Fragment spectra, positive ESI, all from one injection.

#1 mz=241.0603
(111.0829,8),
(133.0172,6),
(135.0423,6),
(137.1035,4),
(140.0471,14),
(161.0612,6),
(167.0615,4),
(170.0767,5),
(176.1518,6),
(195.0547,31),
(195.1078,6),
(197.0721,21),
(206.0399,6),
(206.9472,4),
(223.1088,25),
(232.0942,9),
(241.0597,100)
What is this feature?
Tentative composition C13H9N2O3+. This scan alone may not settle the call. Observed at 133 s.

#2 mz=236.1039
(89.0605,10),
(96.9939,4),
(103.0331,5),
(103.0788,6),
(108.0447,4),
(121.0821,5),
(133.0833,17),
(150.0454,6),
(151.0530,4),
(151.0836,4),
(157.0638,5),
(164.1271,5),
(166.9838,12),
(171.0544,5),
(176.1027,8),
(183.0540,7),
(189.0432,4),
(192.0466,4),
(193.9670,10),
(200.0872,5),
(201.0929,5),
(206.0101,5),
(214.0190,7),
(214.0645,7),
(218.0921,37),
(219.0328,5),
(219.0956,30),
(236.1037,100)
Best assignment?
Neutral losses: H2O to 218.0921. By mass alone: 108.0447 C6H6NO+, 89.0605 C4H9O2+. Possible markers: 89.0605 (polyethylene glycol unit). No confident formula. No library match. Observed at 119 s.

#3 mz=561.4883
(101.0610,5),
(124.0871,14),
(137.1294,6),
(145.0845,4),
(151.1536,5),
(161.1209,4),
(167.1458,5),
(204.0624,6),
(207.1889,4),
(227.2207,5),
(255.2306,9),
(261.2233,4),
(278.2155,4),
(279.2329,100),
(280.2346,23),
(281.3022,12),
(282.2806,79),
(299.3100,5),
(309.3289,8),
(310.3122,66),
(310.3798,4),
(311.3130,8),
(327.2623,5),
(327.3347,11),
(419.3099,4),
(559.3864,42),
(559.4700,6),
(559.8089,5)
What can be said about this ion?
Tentative composition C36H65O4+. This scan alone may not settle the call. Much of the strong signal is not assigned to this ion. Observed at 540 s.

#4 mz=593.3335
(89.0592,18),
(115.0546,8) (C9H7+),
(133.0910,10),
(145.1016,11) (C11H13+),
(148.1263,9),
(155.0669,7) (C3H11N2O5+),
(180.1017,40) (C10H14NO2+),
(181.1096,7),
(199.1301,12),
(227.1979,12),
(229.1947,15) (C17H25+),
(230.1986,10),
(241.1319,6) (C15H17N2O+),
(273.1593,12) (C16H21N2O2+),
(281.1570,7),
(289.2197,9),
(290.2227,11) (C17H28N3O+),
(291.2320,11) (C19H31O2+),
(297.2445,20) (C21H31N+•),
(300.1380,7) (C21H18NO+),
(301.1545,100) (C17H21N2O3+),
(302.1569,21),
(305.1874,14) (C17H25N2O3+),
(473.3067,7),
(536.2840,7),
(573.3733,8),
(591.3661,60),
(593.3333,13) (precursor)
Which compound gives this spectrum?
Tentative composition C33H45N4O6+. Likely class: Tetrapyrroles and derivatives. Estimated probability 0.86. Observed at 360 s.
Candidates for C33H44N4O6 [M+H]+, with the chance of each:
  0.30 Urobilinogen, CCC1=C(C)C(Cc2[nH]c(Cc3[nH]c(CC4NC(=O)C(C)=C4CC)c(C)c3CCC(=O)O)c(CCC(=O)O)c2C)NC1=O
  0.06 CCC1=C(C)C(Cc2[nH]c(Cc3[nH]c(C=C4NC(=O)C(C)C4CC)c(C)c3CCC(O)O)c(CCC(=O)O)c2C)=NC1=O
  0.03 CCC1=C(C)C(Cc2[nH]c(Cc3[nH]c(C=C4NC(O)C(C)C4CC)c(C)c3CCC(=O)O)c(CCC(=O)O)c2C)=NC1=O
  0.61 none of these

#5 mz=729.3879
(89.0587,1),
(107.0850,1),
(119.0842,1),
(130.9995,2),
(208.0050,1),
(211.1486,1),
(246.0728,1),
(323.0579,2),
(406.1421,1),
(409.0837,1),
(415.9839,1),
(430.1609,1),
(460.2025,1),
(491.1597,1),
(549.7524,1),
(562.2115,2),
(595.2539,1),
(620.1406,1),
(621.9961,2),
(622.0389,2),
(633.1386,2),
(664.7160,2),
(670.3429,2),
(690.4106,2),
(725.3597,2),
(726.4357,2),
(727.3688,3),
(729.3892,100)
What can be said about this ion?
Tentative composition C31H62NaO17+. This ion alone may not settle the call. Observed at 203 s.

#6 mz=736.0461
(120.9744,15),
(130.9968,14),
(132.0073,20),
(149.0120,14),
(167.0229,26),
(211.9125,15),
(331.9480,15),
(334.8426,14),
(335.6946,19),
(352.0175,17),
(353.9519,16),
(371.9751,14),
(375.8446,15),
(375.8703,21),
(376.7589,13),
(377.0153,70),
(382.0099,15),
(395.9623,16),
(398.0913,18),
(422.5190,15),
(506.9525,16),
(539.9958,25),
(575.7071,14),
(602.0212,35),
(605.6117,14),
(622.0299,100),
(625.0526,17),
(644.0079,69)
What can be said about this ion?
No confident formula. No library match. Observed at 48 s.

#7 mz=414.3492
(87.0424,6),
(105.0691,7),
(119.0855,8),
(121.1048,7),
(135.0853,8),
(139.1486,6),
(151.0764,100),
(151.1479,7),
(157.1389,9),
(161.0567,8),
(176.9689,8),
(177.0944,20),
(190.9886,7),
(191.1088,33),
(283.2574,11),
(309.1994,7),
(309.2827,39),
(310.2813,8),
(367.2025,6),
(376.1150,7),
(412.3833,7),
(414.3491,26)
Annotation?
By mass alone: 151.1479 C11H19+, 139.1486 C10H19+, 119.0855 C9H11+, 105.0691 C8H9+. No confident formula. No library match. Observed at 469 s.

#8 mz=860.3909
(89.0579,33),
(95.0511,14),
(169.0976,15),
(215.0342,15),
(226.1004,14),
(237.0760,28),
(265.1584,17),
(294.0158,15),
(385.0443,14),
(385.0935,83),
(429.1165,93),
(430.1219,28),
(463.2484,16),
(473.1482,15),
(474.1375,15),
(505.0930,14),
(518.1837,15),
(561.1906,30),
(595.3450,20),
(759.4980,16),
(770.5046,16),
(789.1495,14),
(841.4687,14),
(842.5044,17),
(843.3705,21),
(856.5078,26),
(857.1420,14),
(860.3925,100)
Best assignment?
No confident formula. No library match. Observed at 271 s.

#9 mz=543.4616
(81.0269,10),
(85.1022,6),
(157.0893,7),
(171.1331,4),
(217.1379,7),
(227.1736,6),
(227.2024,28),
(228.2022,7),
(233.1791,6),
(248.0857,7),
(255.2321,100) (C16H31O2+),
(256.2362,11),
(279.1830,6),
(311.2971,4),
(359.3576,7),
(363.1585,5),
(523.5110,5),
(540.5471,19),
(541.3087,7),
(541.3676,21),
(541.5400,6)
What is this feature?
Tentative composition C32H63O6+. Estimated probability 0.70. Observed at 585 s.

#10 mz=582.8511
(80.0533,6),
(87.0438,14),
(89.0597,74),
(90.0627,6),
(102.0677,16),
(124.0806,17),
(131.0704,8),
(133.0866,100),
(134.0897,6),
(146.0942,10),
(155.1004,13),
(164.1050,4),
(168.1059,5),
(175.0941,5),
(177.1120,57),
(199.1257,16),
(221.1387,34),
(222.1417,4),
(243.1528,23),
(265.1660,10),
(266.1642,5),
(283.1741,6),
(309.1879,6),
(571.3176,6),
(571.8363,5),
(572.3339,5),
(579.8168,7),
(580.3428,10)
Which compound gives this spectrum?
By mass alone: 131.0704 C6H11O3+, 89.0597 C4H9O2+, 87.0438 C4H7O2+. Possible markers: 89.0597 (polyethylene glycol unit). No confident formula. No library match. Observed at 216 s.

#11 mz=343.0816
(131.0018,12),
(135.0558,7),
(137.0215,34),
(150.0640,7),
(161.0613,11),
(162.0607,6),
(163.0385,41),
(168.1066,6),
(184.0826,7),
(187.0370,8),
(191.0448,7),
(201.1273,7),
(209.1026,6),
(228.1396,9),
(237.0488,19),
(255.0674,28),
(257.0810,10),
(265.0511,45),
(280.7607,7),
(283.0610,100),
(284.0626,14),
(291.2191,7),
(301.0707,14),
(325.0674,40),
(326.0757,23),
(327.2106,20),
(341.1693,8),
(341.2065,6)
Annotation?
Ion formula C18H15O7+; adduct and structure open. Observed at 140 s.

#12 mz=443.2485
(89.0586,69) (C4H9O2+),
(117.0524,9),
(133.0851,100),
(134.0916,9),
(161.0813,15) (C7H13O4+),
(165.0605,6),
(177.1131,43),
(178.1229,7),
(180.1353,9),
(184.0361,6),
(203.1297,7),
(205.1080,35) (C9H17O5+),
(206.1085,8),
(221.1388,11) (C10H21O5+),
(236.1008,6),
(283.1776,9),
(294.0708,9),
(309.1945,6),
(327.2014,7) (C14H31O8+ loss of C5H8O3),
(340.2050,7),
(360.3123,9),
(371.2219,7),
(385.0994,6),
(406.1270,8),
(415.1228,7),
(415.2532,57) (C18H39O10+ loss of CO),
(429.2603,6),
(443.2545,25)
Best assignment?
Likely formula C19H38O11 ([M+H]+, ion C19H39O11+). This scan alone may not settle the call. Estimated probability 0.73. Observed at 176 s.
Candidates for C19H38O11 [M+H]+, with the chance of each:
  0.27 O=C(O)CCOCCOCCOCCOCCOCCOCCOCCOCCO
  0.07 COC(=O)COCCOCCOCCOCCOCCOCCOCCOCCO
  0.66 none of these

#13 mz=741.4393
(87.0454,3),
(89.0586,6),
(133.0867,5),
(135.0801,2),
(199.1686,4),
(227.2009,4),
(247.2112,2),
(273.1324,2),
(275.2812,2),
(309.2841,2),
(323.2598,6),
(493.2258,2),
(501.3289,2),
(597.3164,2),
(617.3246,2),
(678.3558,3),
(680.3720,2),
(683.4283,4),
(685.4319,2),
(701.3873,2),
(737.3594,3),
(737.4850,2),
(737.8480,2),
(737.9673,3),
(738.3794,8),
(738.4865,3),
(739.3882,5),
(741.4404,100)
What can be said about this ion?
Tentative composition C37H66NaO13+. This ion alone may not settle the call. Observed at 383 s.

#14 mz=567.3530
(89.0596,10),
(90.0628,5),
(102.0669,5) (C3H8N3O+),
(109.1053,5),
(117.0729,6),
(121.1033,7),
(133.0853,8),
(157.0954,4),
(162.1009,6),
(164.1066,4) (C10H14NO+),
(180.1017,100) (C10H14NO2+),
(181.1098,7),
(182.1082,4),
(183.1382,5) (C11H19O2+),
(201.1475,5) (C11H21O3+),
(278.8387,5),
(300.1560,5) (C13H22N3O5+),
(305.1547,4) (C21H21O2+),
(305.1862,14) (C17H25N2O3+),
(325.1750,7) (C16H25N2O5+),
(332.1991,4),
(362.1367,4),
(391.2052,4) (C29H27O+ loss of C3H20N4O4),
(405.1365,6),
(426.9047,4),
(565.2490,8),
(565.3558,11),
(567.3542,17) (precursor)
What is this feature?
Tentative composition C32H47N4O5+. Estimated probability 0.51. Observed at 273 s.
Candidates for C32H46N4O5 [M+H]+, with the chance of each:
  0.38 COC(=O)C(Cc1ccccc1)NC(=O)C(CC(C)C)NC(=O)C(Cc1ccccc1)NC(=O)CCCCCCN
  0.62 none of these

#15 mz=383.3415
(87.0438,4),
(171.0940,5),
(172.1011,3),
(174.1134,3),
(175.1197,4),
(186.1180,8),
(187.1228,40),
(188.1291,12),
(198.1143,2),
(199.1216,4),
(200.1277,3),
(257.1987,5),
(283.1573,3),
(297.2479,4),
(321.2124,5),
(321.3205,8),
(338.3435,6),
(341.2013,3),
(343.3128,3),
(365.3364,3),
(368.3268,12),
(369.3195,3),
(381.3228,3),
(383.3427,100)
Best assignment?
Tentative composition C26H43N2+. Observed at 584 s.

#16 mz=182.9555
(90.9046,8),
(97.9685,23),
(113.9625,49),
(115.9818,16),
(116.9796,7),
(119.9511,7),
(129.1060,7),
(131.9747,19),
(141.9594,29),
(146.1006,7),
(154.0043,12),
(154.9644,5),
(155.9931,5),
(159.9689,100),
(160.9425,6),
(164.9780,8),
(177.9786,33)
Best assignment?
Reads as inorganic or metal-containing ion. Estimated probability 0.80. Observed at 49 s.

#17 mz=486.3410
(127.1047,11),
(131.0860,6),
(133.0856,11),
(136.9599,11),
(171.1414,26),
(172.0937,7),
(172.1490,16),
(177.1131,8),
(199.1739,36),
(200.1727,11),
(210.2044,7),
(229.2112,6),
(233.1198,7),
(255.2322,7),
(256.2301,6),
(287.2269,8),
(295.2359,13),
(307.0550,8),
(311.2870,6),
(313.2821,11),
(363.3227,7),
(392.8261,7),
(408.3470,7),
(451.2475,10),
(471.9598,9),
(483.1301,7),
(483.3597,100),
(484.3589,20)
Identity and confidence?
Tentative composition C26H48NO7+. This scan alone may not settle the call. Much of the strong signal is not assigned to this ion. Observed at 498 s.

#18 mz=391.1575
(161.0778,2),
(167.0172,3),
(181.1021,2),
(193.0901,2) (C11H12FNO+•),
(198.1054,2),
(198.9885,2),
(213.1294,3),
(223.0435,2),
(259.9890,2),
(261.1363,4),
(273.0535,2),
(273.1255,6),
(273.2413,4),
(274.1216,3) (C19H16NO+ loss of C3H4FN3O),
(275.0839,2) (C17H10FN3+•),
(283.1048,2),
(291.1363,2),
(311.0973,2) (C21H12FN2+ loss of CH8N2O2),
(319.1424,11) (C20H19N2O2+ loss of C2HFN2),
(321.1320,2),
(333.1516,6) (C20H18FN4+ loss of C2H2O2),
(338.0499,3),
(345.0693,2),
(347.1745,2),
(372.1371,3) (C22H17FN4O+•),
(383.0801,2),
(389.1391,3),
(391.1566,100) (precursor)
What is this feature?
Tentative composition C22H20FN4O2+. This scan alone may not settle the call. Estimated probability 0.65. Observed at 162 s.

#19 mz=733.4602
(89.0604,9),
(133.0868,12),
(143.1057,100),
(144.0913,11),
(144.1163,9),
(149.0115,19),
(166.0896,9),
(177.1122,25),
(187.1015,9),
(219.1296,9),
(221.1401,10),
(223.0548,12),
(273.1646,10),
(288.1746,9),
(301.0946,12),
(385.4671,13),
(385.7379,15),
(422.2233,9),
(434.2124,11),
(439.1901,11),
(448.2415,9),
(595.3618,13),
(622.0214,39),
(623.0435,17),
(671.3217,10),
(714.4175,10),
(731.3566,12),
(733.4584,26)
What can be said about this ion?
By mass alone: 89.0604 C4H9O2+. No confident formula. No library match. Observed at 268 s.

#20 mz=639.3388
(89.0581,6),
(113.0583,4),
(120.0816,4),
(133.0874,11),
(146.0956,4),
(168.0651,12) (C8H10NO3+),
(177.1131,13),
(180.1010,85) (C10H14NO2+),
(181.1069,12),
(199.1342,43) (C14H17N+•),
(200.1355,7),
(221.1357,10),
(229.1458,11),
(239.1423,4),
(243.1581,5) (C13H23O4+),
(287.1789,4) (C22H23+),
(305.1861,21) (C17H25N2O3+),
(331.2142,4),
(346.1880,5),
(347.1615,100) (C18H23N2O5+),
(348.1619,10),
(470.2640,7) (C26H36N3O5+ loss of C8H11NO3),
(625.3802,5),
(635.3640,8),
(636.3655,63),
(637.3232,10),
(637.3721,24),
(639.3388,17) (precursor)
Identity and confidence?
Likely formula C34H46N4O8 ([M+H]+, ion C34H47N4O8+). This scan alone may not settle the call. Estimated probability 0.71. Observed at 251 s.

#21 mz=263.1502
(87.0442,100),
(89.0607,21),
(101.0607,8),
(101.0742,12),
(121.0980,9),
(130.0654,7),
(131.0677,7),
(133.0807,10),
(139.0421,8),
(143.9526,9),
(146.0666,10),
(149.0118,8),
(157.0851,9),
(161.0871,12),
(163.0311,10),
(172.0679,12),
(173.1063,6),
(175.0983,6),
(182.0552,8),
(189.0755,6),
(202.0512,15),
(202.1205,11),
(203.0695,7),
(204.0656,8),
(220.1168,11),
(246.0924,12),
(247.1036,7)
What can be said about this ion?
By mass alone: 130.0654 C9H8N+, 87.0442 C4H7O2+. No confident formula. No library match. Observed at 125 s.

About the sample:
Sample origin: Homo sapiens
MS platform: maXis impact HD
Run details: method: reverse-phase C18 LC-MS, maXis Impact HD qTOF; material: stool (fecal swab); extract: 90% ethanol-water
Project: American Gut Phase 1 - Metabolomics
